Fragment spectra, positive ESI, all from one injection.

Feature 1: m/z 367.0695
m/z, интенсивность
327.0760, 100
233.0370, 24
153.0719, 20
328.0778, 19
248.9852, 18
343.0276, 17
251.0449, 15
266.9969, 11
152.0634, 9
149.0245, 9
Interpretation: Likely metal adduct ion. Elutes at 6.1 min.

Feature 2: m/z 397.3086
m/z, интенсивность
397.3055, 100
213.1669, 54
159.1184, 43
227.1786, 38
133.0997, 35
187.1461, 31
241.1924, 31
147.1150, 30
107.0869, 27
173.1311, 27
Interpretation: Ion formula C27H41O2+; adduct and structure open. Likely class: Steroids and steroid derivatives. Elutes at 5.7 min.
Assigned peaks: 107.0869: C8H11+ | 133.0997: C10H13+ | 147.1150: C11H15+ | 159.1184: C12H15+ | 173.1311: C13H17+ | 187.1461: C14H19+ | 227.1786: C17H23+ | 241.1924: C18H25+ | 397.3055: C27H41O2+ (precursor)

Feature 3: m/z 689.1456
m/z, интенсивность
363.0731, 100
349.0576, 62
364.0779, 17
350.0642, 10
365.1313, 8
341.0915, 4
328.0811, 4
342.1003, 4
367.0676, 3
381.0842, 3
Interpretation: Candidate ion formulas, none certain: C33H30NaO15+ (100% of fragment height). Elutes at 6.2 min.

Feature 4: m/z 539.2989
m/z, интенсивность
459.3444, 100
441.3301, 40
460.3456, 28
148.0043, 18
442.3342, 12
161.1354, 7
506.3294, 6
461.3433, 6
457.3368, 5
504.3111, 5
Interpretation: Likely formula C27H48O7S ([M+Na]+, ion C27H48NaO7S+). Likely class: Steroids and steroid derivatives. Elutes at 5.4 min.
Assigned peaks: 161.1354: C9H21S+ | 441.3301: C27H46NaO3+ loss of H2O4S | 459.3444: C27H48NaO4+ loss of SO3

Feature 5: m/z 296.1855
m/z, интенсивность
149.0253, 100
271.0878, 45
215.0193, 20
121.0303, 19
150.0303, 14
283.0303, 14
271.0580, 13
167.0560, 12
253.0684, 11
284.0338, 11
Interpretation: Ion formula C16H26NO4+; adduct and structure open. Another ion of the same compound would help confirm this. Some main peaks are unassigned, so the spectrum may be mixed. Elutes at 6.4 min.

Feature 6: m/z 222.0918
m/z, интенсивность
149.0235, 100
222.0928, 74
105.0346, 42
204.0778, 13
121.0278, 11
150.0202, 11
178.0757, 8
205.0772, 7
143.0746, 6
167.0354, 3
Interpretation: Ion formula C15H12NO+; adduct and structure open. This scan alone may not settle the call. Elutes at 5.8 min.

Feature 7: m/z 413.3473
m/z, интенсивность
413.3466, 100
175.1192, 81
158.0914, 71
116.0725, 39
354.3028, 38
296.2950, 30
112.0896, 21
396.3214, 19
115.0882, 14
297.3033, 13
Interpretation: Tentatively C16:0 N-Acyl Arginine, CCCCCCCCCCCCCCCC(=O)NC(CCCN=C(N)N)C(=O)O or a related isomer (C22H44N4O3, [M+H]+). Likely class: Carboxylic acids and derivatives. Elutes at 5.5 min.
Structure candidates for C22H44N4O3 [M+H]+, most likely first: 0.68 C16:0 N-Acyl Arginine, CCCCCCCCCCCCCCCC(=O)NC(CCCN=C(N)N)C(=O)O | 0.32 none of these
Assigned peaks: 115.0882: C5H11N2O+ | 158.0914: C6H12N3O2+ | 175.1192: C6H15N4O2+ | 296.2950: C19H38NO+ | 297.3033: C17H37N4+ | 354.3028: C21H40NO3+ loss of CH5N3 | 396.3214: C22H42N3O3+ loss of NH3 | 413.3466: C22H45N4O3+ (precursor)

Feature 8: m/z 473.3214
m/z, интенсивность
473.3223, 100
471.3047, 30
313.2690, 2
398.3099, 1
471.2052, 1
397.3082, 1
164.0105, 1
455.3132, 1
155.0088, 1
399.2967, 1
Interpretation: Likely formula C27H46O5 ([M+Na]+, ion C27H46NaO5+). Elutes at 5.7 min.

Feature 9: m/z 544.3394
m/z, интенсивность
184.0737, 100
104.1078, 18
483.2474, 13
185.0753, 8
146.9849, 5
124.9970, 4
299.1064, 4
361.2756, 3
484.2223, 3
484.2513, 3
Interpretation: Likely formula C28H50NO7P ([M+H]+, ion C28H51NO7P+). Likely class: Glycerophospholipids. Elutes at 5.8 min.
Assigned peaks: 104.1078: C5H14NO+ | 146.9849: C4H4O4P+

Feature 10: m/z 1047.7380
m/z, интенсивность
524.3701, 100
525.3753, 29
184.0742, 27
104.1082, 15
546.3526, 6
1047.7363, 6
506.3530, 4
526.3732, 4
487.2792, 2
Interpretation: Ion formula C52H109N2O14P2+; adduct and structure open. Some main peaks are unassigned, so the spectrum may be mixed. Elutes at 6.4 min.

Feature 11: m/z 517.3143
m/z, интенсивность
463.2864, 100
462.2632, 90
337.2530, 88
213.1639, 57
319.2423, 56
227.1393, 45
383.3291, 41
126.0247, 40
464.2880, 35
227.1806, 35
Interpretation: Likely formula C27H48O7S ([M+H]+, ion C27H49O7S+). Likely class: Steroids and steroid derivatives. This scan alone may not settle the call. Elutes at 5.4 min.
Assigned peaks: 213.1639: C16H21+ | 463.2864: C27H43O4S+ loss of 3 H2O

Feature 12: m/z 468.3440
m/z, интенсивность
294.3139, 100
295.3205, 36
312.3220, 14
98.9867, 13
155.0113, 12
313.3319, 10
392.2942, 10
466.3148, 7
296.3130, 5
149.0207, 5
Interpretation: Probably LPE O-18:0, C23H50NO6P, as [M+H]+. Elutes at 6.5 min.
Assigned peaks: 294.3139: C20H40N+ | 392.2942: C20H43NO4P+ loss of C3H8O2

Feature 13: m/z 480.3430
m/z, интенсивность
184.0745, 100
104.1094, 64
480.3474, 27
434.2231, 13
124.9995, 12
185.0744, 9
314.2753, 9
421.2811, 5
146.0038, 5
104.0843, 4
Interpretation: Ion formula C24H51NO6P+; adduct and structure open. Elutes at 5.8 min.

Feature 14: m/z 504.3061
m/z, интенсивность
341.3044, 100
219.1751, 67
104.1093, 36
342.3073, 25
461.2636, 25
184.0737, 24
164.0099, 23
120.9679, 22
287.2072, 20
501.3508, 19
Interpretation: A weak lead: LPE 18:0, C23H48NO7P, [M+Na]+. This scan alone may not settle the call. Elutes at 6.3 min.
Assigned peaks: 120.9679: C2H2O4P+ | 219.1751: C15H23O+ | 341.3044: C21H41O3+ | 461.2636: C21H43NaO7P+ loss of C2H5N

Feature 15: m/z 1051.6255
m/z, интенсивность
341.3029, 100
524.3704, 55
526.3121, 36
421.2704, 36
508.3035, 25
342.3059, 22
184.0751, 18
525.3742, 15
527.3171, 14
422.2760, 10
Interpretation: Tentative composition C48H97N2O18P2+. Elutes at 6.5 min.
Assigned peaks: 341.3029: C21H41O3+

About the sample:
Source given for the study: animalia
Acquired on: maXis
Preparation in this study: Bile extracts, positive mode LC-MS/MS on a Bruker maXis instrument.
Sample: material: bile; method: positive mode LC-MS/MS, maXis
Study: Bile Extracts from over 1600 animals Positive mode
Keywords: Bile Acids, Animals, Bile Salts
Accession: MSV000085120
